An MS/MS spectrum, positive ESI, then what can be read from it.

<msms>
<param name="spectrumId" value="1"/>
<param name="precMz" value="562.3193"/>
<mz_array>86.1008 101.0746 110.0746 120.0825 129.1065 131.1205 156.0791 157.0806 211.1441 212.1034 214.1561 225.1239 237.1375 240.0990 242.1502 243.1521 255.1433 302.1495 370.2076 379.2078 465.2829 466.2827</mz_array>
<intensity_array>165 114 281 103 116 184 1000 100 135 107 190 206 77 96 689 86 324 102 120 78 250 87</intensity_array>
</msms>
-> Ion C28H44N5O7+, likely [M+H]+ of C28H43N5O7; structure open. A better scan would help confirm this. Elutes at 3.8 min.
Annotated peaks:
211.1441 C11H19N2O2+
212.1034 C9H14N3O3+
214.1561 C10H20N3O2+
225.1239 C11H17N2O3+
237.1375 C16H17N2+
240.0990 C10H14N3O4+
242.1502 C11H20N3O3+
255.1433 C10H23O7+
302.1495 C16H20N3O3+
370.2076 C16H28N5O5+

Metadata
Source: Mus musculus
Instrument: maXis 4G
Treatment: PLT bile acid gavage
Material: stomach
Extract: methanol-water (7:3)
Study: Bile acids gavage experiment
